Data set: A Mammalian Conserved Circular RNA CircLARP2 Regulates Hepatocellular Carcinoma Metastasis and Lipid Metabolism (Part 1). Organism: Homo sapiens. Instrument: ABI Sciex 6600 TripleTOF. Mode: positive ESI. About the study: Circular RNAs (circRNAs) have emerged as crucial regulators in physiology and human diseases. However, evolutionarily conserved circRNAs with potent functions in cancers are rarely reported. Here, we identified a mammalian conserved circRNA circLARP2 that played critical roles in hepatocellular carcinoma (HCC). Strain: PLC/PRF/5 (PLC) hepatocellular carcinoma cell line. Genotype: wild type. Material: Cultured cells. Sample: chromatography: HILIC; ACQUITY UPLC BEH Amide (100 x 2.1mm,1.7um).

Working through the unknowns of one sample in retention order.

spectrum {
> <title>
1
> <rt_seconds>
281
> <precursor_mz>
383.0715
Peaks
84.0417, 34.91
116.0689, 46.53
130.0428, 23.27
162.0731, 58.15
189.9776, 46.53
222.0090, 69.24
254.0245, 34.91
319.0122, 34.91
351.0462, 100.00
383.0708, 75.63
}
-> Mass differences fit CH4O to 351.0462. By mass alone: 116.0689 C5H10NO2+.

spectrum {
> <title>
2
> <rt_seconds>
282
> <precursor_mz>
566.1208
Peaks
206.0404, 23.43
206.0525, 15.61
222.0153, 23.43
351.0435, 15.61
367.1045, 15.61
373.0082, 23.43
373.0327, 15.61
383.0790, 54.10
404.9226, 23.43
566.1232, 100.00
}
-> No confident match or formula.

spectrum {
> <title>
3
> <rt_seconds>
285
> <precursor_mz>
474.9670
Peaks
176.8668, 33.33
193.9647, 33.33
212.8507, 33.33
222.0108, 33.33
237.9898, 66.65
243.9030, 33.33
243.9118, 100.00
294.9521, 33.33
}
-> Reads as inorganic or metal-containing ion. Estimated probability 0.65.

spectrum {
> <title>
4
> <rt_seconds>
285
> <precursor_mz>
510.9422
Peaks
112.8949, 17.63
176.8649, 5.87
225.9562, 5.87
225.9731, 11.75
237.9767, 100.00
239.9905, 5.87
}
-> Reads as inorganic or metal-containing ion. Estimated probability 0.65.

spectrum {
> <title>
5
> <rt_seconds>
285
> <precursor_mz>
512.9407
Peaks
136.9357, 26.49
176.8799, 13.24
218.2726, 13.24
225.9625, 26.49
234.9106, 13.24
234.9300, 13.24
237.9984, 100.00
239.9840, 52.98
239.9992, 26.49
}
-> Reads as inorganic or metal-containing ion. Estimated probability 0.65.

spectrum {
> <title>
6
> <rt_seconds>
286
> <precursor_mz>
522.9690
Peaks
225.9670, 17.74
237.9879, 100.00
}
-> Reads as inorganic or metal-containing ion. This scan alone may not settle the call. Estimated probability 0.78.

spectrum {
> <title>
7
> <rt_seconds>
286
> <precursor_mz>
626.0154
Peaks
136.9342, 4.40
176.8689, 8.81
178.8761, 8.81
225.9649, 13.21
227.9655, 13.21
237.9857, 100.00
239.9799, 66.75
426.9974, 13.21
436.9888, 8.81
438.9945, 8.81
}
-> Reads as inorganic or metal-containing ion. Estimated probability 0.80.

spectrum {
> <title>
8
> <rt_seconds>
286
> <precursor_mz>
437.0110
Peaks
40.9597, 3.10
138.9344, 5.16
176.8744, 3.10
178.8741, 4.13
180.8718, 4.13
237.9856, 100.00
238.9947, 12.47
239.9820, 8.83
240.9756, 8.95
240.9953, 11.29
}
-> Reads as inorganic or metal-containing ion. Estimated probability 0.65.

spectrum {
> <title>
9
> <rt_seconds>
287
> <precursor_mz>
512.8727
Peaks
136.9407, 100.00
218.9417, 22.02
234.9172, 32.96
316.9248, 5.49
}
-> Reads as inorganic or metal-containing ion. This scan alone may not settle the call. Estimated probability 0.78.

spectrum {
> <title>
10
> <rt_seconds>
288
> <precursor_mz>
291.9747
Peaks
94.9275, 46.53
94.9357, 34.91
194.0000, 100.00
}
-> Reads as inorganic or metal-containing ion. Estimated probability 0.80.

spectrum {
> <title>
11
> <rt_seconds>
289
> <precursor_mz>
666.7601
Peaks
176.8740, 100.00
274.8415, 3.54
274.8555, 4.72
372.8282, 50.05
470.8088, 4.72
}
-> Reads as inorganic or metal-containing ion. Estimated probability 0.80.

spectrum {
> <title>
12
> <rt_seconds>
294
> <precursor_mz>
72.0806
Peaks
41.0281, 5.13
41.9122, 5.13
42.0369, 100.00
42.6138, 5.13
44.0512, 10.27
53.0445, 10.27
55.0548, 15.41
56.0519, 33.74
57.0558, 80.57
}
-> Tentative composition C4H10N+. This scan alone may not settle the call. Some main peaks are unassigned, so the spectrum may be mixed.

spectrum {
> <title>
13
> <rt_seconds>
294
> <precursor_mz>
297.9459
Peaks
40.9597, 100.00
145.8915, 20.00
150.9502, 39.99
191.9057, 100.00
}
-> Reads as inorganic or metal-containing ion. Estimated probability 0.80.

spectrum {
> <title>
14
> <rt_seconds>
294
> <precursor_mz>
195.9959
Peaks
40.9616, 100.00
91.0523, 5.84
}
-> Reads as inorganic or metal-containing ion. Estimated probability 0.65.

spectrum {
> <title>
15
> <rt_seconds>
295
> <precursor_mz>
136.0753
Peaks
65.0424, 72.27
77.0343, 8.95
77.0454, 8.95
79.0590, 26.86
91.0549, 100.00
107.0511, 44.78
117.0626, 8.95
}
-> Composition C8H10NO+; not identified further. Possibly formed in the source. Some main peaks are unassigned, so the spectrum may be mixed.

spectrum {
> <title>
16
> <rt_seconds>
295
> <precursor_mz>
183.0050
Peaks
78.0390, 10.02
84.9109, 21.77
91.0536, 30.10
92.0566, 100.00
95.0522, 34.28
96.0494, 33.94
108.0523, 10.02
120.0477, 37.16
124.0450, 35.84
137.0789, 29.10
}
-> Tentative composition C6H8KO4+. Another ion of the same compound would help confirm this. Some main peaks are unassigned, so the spectrum may be mixed.

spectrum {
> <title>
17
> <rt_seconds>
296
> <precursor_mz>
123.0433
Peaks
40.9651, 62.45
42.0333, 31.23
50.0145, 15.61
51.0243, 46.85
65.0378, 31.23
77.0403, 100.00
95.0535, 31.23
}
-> Composition C7H7O2+; not identified further. Possibly formed in the source.

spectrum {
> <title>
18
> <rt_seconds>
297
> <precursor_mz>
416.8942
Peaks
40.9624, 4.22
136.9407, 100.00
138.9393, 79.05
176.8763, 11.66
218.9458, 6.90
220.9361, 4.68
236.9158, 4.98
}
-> Reads as inorganic or metal-containing ion. Estimated probability 0.80.

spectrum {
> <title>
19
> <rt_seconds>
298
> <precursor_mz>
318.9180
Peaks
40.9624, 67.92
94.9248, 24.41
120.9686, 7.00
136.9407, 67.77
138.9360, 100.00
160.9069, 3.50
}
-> Reads as inorganic or metal-containing ion. Estimated probability 0.80.

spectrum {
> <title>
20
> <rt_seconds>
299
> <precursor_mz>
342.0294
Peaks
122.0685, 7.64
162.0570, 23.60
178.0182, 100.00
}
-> Tentative formulas, best first: C13H13ClN3O4S+, score 0.09.

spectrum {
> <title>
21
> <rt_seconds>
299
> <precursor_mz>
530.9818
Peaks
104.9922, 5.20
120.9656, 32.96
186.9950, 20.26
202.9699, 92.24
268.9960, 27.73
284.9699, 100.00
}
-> Reads as inorganic or metal-containing ion. Estimated probability 0.80.

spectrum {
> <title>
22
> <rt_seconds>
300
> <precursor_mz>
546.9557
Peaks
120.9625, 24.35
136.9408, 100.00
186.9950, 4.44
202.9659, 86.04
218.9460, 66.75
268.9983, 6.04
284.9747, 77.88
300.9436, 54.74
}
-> Reads as inorganic or metal-containing ion. Estimated probability 0.80.

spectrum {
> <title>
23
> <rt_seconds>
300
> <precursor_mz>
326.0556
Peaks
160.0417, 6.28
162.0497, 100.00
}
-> Unassigned.

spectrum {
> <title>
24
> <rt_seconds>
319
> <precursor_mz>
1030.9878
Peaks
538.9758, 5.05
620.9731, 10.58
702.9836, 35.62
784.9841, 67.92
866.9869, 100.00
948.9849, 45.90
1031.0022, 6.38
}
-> Likely salt cluster ion: C22H36O26Na12K+. Estimated probability 0.75.

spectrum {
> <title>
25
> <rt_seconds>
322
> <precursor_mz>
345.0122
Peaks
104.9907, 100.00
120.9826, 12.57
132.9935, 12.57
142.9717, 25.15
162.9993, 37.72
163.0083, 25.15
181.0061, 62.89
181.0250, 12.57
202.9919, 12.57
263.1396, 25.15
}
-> Tentative formulas, best first: C8H14N2O9PS+, score 0.09.

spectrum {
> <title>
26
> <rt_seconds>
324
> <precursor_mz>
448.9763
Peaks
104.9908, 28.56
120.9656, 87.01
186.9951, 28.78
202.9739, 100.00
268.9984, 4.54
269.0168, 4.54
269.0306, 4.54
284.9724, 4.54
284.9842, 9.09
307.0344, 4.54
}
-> Reads as inorganic or metal-containing ion. Estimated probability 0.80.

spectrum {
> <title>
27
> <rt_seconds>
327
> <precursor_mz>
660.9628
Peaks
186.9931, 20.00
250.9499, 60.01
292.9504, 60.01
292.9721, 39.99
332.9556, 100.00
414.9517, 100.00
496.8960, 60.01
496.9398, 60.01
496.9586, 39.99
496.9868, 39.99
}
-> Reads as inorganic or metal-containing ion. Estimated probability 0.65.

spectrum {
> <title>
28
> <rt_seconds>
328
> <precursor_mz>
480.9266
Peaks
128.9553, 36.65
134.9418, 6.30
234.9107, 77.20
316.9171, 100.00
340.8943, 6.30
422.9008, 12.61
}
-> Reads as inorganic or metal-containing ion. This scan alone may not settle the call. Estimated probability 0.78.

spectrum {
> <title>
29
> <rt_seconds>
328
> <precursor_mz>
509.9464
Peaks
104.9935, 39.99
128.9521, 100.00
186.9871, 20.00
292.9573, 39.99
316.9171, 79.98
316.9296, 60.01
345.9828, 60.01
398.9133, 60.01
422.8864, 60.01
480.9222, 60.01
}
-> Reads as inorganic or metal-containing ion. Estimated probability 0.65.

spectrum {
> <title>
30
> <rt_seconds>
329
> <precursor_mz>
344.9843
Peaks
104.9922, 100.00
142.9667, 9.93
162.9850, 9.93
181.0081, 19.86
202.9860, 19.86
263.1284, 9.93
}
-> Tentative formulas, best first: C11H9N2O7S2+, score 0.50.

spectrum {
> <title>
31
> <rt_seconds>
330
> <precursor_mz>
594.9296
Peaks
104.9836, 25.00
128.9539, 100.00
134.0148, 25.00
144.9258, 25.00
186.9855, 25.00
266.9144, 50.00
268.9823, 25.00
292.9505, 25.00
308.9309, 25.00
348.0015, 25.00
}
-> Reads as inorganic or metal-containing ion. Estimated probability 0.65. The spectrum may be mixed.

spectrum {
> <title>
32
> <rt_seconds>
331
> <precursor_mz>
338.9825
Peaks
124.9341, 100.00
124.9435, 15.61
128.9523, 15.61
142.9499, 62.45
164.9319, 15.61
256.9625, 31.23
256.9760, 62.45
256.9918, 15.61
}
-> Reads as inorganic or metal-containing ion. Estimated probability 0.65.

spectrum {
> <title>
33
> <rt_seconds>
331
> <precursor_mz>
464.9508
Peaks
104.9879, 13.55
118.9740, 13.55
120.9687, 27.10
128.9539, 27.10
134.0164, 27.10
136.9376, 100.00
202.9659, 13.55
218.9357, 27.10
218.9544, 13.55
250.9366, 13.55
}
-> Reads as inorganic or metal-containing ion. Estimated probability 0.65.

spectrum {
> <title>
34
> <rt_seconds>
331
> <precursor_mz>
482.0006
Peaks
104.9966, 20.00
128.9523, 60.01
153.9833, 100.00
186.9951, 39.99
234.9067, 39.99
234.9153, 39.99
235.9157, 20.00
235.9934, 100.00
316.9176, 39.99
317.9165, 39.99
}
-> Reads as inorganic or metal-containing ion. Estimated probability 0.65.
